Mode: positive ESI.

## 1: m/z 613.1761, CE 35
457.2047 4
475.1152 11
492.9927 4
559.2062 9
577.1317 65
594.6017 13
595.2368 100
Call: Best ion formula, uncertain: C27H33O16+. This ion alone may not settle the call. Much of the strong signal is not assigned to this ion. Eluted at 34.5 min.

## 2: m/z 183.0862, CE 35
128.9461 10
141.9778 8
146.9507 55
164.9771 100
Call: Best ion formula, uncertain: C6H15O6+. Much of the strong signal is not assigned to this ion. Eluted at 31.9 min.

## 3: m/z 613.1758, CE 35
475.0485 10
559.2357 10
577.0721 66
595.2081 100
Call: Best ion formula, uncertain: C27H33O16+. This ion alone may not settle the call. Much of the strong signal is not assigned to this ion. Eluted at 34.4 min.

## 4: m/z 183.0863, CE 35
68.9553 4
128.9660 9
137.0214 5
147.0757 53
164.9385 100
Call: Best ion formula, uncertain: C6H15O6+. Much of the strong signal is not assigned to this ion. Eluted at 33.0 min.

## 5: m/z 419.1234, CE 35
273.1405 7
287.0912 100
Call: Candidate ion formulas, none certain: C15H23N4O8S+, score 0.20. Eluted at 33.2 min.

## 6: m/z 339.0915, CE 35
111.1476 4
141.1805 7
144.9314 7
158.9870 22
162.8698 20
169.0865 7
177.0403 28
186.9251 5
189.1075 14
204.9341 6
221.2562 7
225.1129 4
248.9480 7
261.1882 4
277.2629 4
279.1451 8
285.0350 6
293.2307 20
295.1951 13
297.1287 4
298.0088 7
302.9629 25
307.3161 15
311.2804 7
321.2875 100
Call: Best ion formula, uncertain: C12H19O11+. Much of the strong signal is not assigned to this ion. Eluted at 31.8 min.

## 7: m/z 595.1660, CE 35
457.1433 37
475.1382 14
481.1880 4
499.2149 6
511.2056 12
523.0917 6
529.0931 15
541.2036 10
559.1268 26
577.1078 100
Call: Best ion formula, uncertain: C27H31O15+. This scan alone may not settle the call. Much of the strong signal is not assigned to this ion. Eluted at 34.7 min.

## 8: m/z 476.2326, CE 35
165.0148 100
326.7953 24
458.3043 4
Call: Not annotated. Eluted at 30.8 min.

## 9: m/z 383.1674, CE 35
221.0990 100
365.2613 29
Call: No annotation. Eluted at 29.8 min.

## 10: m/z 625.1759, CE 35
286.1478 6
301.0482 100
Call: [M]+ of C28H33O16; a weak lead is Peonidin-3,5-O-di-beta-glucoside, COc1cc(-c2[o+]c3cc(O)cc(OC4OC(CO)C(O)C(O)C4O)c3cc2OC2OC(CO)C(O)C(O)C2O)ccc1O or something close to it. This scan alone may not settle the call. Eluted at 34.8 min.
Chance of each structure for C28H33O16 [M]+: 0.15 Peonidin-3,5-O-di-beta-glucoside, COc1cc(-c2[o+]c3cc(O)cc(OC4OC(CO)C(O)C(O)C4O)c3cc2OC2OC(CO)C(O)C(O)C2O)ccc1O; 0.04 COc1cc(-c2[o+]c3cc(O)cc(O)c3cc2OC2OC(CO)C(O)C(O)C2OC2OC(CO)C(O)C(O)C2O)ccc1O; 0.04 COc1cc(-c2[o+]c3cc(O)cc(O)c3cc2OC2OC(COC3OC(CO)C(O)C(O)C3O)C(O)C(O)C2O)ccc1O; 0.03 COc1cc(-c2[o+]c3cc(O)cc(O)c3cc2OC2OC(CO)C(OC3OC(CO)C(O)C(O)C3O)C(O)C2O)ccc1O; 0.74 none of these

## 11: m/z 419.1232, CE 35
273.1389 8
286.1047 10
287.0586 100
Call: Candidate ion formulas, none certain: C15H23N4O8S+, score 0.10. Eluted at 33.3 min.

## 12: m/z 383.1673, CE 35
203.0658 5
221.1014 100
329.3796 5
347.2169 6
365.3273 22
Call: No confident match or formula. Eluted at 29.5 min.

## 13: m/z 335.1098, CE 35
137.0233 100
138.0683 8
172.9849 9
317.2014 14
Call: Candidate ion formulas, none certain: C15H20NaO7+, score 0.11. Eluted at 29.9 min.

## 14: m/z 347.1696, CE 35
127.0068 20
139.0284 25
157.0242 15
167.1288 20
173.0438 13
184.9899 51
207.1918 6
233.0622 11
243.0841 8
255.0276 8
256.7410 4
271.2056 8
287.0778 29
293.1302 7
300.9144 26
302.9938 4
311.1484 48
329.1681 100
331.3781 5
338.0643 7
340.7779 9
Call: Neutral losses: 2 H2O to 311.1484. Eluted at 32.9 min.

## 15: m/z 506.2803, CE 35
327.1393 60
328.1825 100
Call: Candidate ion formulas, none certain: C33H36N3O2+, score 0.35. Eluted at 33.6 min.

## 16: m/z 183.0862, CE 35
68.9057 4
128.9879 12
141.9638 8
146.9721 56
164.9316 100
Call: Best ion formula, uncertain: C6H15O6+. Much of the strong signal is not assigned to this ion. Eluted at 30.1 min.

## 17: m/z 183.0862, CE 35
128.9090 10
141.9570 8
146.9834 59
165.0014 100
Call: Best ion formula, uncertain: C6H15O6+. Much of the strong signal is not assigned to this ion. Eluted at 31.4 min.

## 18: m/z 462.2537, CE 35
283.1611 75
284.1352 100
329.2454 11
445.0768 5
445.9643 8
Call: No confident match or formula. Eluted at 32.1 min.

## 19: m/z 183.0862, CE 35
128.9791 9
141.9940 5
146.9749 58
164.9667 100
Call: Best ion formula, uncertain: C6H15O6+. Much of the strong signal is not assigned to this ion. Eluted at 34.0 min.

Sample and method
Listed for the study as a whole: Petroselinum crispum, blank sample
MS platform: LTQ-FT (Thermo Fisher Scientific)
This injection: treatment: greenhouse grown, 15N labeled; cultivar: Paramount; tissue: shoot; organism: Petroselinum crispum
Title: LC-MS analysis of parsley
Repository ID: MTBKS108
